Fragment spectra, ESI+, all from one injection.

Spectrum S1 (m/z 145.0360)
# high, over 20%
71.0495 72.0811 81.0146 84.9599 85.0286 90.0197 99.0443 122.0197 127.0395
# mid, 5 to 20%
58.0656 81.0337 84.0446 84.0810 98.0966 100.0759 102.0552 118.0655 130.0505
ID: Small ions: 85.0286 C4H5O2+, 84.0446 C4H6NO+. Elutes at 1.4 min.

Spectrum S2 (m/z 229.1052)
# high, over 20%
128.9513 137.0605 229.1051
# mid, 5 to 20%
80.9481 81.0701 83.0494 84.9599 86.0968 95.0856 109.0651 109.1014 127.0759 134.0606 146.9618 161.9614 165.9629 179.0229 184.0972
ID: Small ions: 95.0856 C7H11+, 86.0968 C5H12N+. Elutes at 1.4 min.

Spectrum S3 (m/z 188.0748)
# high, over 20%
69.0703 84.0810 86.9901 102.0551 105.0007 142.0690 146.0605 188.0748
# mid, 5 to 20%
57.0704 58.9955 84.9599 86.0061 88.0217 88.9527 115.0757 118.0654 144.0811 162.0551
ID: Likely formula C8H13NO2S ([M+H]+, ion C8H14NO2S+). Confidence 0.86. Elutes at 1.5 min.
Peak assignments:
  188.0748 C8H14NO2S+ (precursor)
  142.0690 C7H12NS+ (loss of CH2O2)
  118.0654 C8H8N+ (loss of H6O2S)
  115.0757 C6H11O2+ (loss of C2H3NS)
  105.0007 C3H5O2S+ (loss of C5H9N)
  102.0551 C4H8NO2+ (loss of C4H6S)
  88.0217 C3H6NS+
  86.9901 C3H3OS+
  86.0061 C3H4NS+
  84.0810 C5H10N+
  69.0703 C5H9+
  58.9955 C2H3S+
  57.0704 C4H9+
Structure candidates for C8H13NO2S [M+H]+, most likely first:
  CCCCC1=NC(C(=O)O)CS1 (in silico), p=0.14
  CC(C)CC1=NC(C(=O)O)CS1, p=0.12
  2-butan-2-yl-4,5-dihydro-1,3-thiazole-4-carboxylic acid, CCC(C)C1=NC(C(=O)O)CS1, p=0.09
  not listed, p=0.65

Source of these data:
Organism: Mus musculus
Mass spectrometer: Q Exactive
Preparation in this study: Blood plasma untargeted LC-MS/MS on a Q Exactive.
Material: blood plasma
Time: 10 weeks
Dataset: 2017 Mouse intermittent hypoxia (IH) - Blood plasma
Repository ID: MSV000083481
